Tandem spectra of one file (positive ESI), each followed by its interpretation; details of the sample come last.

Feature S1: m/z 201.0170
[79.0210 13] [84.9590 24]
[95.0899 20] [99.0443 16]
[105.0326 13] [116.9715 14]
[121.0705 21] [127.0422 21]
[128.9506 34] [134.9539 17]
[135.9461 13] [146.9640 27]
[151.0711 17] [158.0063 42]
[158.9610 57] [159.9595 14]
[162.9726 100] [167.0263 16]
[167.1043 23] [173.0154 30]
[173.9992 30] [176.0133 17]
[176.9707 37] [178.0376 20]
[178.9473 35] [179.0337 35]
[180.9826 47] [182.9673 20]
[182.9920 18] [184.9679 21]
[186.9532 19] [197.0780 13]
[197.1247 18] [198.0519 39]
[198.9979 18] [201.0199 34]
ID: Unknown. tR 2.6 min.

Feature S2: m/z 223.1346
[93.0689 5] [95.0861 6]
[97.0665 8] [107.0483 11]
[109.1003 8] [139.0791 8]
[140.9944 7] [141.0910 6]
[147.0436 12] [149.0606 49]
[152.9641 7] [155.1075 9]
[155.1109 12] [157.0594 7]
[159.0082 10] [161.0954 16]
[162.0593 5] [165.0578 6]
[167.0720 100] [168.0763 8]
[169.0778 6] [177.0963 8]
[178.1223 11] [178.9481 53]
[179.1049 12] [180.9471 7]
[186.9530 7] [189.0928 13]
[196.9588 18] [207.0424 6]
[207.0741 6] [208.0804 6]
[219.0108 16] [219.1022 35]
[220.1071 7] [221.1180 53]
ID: Ion formula probably C13H19O3+. Much of the strong signal is not assigned to this ion. tR 4.2 min.

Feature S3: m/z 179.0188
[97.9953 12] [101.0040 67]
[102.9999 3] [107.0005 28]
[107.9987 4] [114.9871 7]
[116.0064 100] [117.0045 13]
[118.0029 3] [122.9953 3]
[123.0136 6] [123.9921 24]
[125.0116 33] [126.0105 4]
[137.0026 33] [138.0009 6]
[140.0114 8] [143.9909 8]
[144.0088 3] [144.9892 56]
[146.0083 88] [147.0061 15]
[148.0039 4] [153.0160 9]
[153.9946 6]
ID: Ion formula probably C4H12NaO2S2+. Another ion of the same compound would help confirm this. Much of the strong signal is not assigned to this ion. tR 0.7 min.

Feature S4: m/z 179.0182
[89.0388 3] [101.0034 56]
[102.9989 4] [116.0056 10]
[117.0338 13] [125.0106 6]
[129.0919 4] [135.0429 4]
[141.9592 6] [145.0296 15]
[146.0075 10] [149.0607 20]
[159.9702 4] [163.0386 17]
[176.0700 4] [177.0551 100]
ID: The ion is C4H12NaO2S2+. This scan alone may not settle the call. Much of the strong signal is not assigned to this ion. tR 3.8 min.

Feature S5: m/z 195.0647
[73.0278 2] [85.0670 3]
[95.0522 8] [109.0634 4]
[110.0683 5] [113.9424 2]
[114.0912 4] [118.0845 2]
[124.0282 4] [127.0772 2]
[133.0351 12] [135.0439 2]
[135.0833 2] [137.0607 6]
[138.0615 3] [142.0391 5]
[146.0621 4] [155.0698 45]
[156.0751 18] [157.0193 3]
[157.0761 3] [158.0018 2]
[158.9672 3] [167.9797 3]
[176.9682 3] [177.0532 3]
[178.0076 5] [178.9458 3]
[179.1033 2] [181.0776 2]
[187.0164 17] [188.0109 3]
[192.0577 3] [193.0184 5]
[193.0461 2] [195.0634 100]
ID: The ion is C8H12NaO4+. Another ion of the same compound would help confirm this. tR 3.3 min.

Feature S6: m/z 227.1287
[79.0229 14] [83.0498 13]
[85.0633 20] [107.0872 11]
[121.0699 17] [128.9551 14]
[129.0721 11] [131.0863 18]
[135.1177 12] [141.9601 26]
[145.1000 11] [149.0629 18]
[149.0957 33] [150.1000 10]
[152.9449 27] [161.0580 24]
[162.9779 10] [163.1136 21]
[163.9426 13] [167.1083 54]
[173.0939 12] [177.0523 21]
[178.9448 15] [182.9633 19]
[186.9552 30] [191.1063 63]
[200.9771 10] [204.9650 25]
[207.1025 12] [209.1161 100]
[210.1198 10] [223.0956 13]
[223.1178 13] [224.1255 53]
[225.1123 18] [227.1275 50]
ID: Ion formula probably C12H19O4+. Much of the strong signal is not assigned to this ion. tR 3.6 min.

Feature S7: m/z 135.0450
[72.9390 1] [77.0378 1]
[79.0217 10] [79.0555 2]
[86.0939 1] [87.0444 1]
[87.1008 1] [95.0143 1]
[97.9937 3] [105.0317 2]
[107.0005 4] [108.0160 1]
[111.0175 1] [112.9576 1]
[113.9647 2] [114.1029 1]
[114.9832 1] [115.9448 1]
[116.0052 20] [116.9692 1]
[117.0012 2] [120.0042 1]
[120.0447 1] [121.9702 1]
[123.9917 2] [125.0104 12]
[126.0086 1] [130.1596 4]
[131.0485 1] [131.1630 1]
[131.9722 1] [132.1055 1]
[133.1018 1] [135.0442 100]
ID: Ion formula probably C8H7O2+. This spectrum alone may not be enough to confirm it. tR 3.6 min.

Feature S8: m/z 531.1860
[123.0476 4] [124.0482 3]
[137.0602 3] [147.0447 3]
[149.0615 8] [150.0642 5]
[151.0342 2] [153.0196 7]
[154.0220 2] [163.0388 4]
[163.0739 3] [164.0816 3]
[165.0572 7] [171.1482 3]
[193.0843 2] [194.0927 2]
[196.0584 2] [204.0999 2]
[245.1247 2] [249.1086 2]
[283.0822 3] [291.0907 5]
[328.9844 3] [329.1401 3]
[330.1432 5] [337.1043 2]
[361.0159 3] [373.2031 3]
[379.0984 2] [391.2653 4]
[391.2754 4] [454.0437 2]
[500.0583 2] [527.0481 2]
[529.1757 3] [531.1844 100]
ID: Ion formula probably C25H32NaO11+. Another ion of the same compound would help confirm this. tR 4.3 min.

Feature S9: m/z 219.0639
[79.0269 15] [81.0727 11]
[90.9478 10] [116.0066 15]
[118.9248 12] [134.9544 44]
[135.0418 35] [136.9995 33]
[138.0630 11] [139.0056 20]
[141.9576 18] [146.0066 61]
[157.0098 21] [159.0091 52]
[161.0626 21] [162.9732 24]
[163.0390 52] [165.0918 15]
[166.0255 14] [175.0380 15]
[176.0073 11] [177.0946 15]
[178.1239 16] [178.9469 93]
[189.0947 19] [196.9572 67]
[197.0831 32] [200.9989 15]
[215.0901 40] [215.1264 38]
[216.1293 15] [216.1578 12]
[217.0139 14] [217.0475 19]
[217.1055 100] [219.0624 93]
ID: Ion formula probably C10H12NaO4+. Another ion of the same compound would help confirm this. Much of the strong signal is not assigned to this ion. tR 3.6 min.

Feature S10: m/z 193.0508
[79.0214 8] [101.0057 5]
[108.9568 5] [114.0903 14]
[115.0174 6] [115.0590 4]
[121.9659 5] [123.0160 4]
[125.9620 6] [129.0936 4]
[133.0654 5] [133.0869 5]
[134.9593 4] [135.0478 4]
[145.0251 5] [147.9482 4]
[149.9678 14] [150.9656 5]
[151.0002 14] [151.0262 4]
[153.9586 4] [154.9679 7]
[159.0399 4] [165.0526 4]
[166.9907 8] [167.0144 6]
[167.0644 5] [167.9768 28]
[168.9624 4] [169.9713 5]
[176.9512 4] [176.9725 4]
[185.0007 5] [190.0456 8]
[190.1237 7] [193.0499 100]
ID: Ion formula probably C10H9O4+. tR 3.1 min.

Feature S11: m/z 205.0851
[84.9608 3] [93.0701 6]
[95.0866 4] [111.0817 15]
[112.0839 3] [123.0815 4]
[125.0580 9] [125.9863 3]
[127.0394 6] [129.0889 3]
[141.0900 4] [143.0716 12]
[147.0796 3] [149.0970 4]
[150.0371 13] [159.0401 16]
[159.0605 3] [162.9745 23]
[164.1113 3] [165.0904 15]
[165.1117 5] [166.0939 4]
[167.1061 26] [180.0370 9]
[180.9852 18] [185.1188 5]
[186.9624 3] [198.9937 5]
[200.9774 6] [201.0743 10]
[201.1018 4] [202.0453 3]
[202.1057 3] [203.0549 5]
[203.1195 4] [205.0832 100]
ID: By mass alone: 149.0970 C10H13O+, 127.0394 C6H7O3+, 123.0815 C8H11O+, 93.0701 C7H9+. tR 3.9 min.

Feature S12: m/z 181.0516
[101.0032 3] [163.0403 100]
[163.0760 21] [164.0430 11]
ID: Ion formula probably C9H9O4+. This scan alone may not settle the call. tR 3.3 min.

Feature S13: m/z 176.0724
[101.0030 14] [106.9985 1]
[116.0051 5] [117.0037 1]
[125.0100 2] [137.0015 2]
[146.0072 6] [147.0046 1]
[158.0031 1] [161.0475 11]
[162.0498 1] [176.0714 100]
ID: Ion formula probably C10H10NO2+. This scan alone may not settle the call. tR 2.4 min.

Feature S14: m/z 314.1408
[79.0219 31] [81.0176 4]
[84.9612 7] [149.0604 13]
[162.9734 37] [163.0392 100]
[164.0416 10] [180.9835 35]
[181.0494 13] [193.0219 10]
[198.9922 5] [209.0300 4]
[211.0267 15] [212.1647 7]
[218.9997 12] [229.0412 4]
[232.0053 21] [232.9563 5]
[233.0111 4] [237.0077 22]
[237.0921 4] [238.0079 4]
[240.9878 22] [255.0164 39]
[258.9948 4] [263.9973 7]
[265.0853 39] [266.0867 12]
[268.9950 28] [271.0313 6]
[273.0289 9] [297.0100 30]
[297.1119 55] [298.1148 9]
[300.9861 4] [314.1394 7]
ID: Ion C18H20NO4+, likely [M+NH4]+ of C18H16O4; structure open. Much of the strong signal is not assigned to this ion. tR 3.4 min.

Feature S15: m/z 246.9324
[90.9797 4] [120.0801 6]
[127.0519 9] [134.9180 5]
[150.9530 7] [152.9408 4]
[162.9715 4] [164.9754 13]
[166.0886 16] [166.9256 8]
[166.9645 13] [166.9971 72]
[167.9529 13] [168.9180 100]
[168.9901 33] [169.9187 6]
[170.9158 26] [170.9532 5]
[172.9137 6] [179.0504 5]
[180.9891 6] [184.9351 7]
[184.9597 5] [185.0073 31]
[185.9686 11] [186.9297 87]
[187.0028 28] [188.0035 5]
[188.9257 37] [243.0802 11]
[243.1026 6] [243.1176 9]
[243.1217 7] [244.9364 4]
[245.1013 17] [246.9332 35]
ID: Reads as inorganic or metal-containing ion. This scan alone may not settle the call. (p = 0.78). tR 0.9 min.

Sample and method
Mass spectrometer: Maxis II HD Bruker q-TOF
Study design: A spectral library dataset of NIH natural products plate 15 acquired with different MS/MS precursor filtering (isolation) windows from 0.5 to 10 Da. The design tests how window width affects acquisition; blanks are included.
This injection: material: NIH natural products library plate 15; method: filtering window 9 Da
Data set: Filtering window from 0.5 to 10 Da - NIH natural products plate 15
